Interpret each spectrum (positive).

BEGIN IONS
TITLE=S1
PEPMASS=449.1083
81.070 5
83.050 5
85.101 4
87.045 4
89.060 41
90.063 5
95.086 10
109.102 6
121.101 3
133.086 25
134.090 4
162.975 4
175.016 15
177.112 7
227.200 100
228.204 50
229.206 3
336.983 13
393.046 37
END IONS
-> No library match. No formula scored well. Precursor loses C4H8 to 393.046. Small ions: 133.086 C6H13O3+, 109.102 C8H13+, 95.086 C7H11+, 89.060 C4H9O2+, 81.070 C6H9+. Commonly read as 133.086 (polyethylene glycol unit), 89.060 (polyethylene glycol unit), though other structures fit. Observed at 10.4 min.

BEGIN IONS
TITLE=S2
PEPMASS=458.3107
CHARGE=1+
87.045 100 C4H7O2+
89.060 32
93.071 9 C7H9+
103.039 88 C4H7O3+
109.065 14 C7H9O+
121.065 67 C8H9O+
131.070 21 C6H11O3+
135.080 56 C9H11O+
147.065 12 C6H11O4+
147.081 10 C10H11O+
149.096 20 C10H13O+
165.091 46 C10H13O2+
177.091 22 C11H13O2+
179.107 14 C11H15O2+
197.117 63 C11H17O3+
209.117 14 C12H17O3+
233.190 11 C16H25O+
251.128 16 C14H19O4+
265.143 21
283.153 19
283.264 10 C18H35O2+ (C6H9NO5 lost)
329.160 44 C16H25O7+ (C8H19N lost)
END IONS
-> Ion C24H44NO7+, likely [M+NH4]+ of C24H40O7; structure open. Estimated probability 0.82. Observed at 10.4 min.
Candidates for C24H40O7 [M+NH4]+, with the chance of each: CC(C)(C)CC(C)(C)c1ccc(OCCOCCOCCOCCOCC(=O)O)cc1 (in silico) 0.12; CCCCCC(C)(C)c1ccc(OCCOCCOCCOCCOCC(=O)O)cc1 0.10; something else 0.78

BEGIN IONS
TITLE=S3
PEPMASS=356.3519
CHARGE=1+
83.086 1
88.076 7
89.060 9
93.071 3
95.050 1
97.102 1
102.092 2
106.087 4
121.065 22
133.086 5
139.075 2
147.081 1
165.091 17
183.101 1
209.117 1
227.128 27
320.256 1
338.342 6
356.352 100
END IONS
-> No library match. No formula scored well. Precursor loses H2O to 338.342. Small ions: 133.086 C6H13O3+, 121.065 C8H9O+, 106.087 C4H12NO2+, 102.092 C5H12NO+, 93.071 C7H9+, 89.060 C4H9O2+, 88.076 C4H10NO+, 83.086 C6H11+. Commonly read as 133.086 (polyethylene glycol unit), 89.060 (polyethylene glycol unit), though other structures fit. Observed at 10.5 min.

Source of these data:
Source given for the study: environmental samples
Acquired on: Q Exactive
Preparation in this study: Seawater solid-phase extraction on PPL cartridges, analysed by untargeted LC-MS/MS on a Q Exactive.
Material: coastal sea water DOM
Extract: PPL solid-phase extraction
Study: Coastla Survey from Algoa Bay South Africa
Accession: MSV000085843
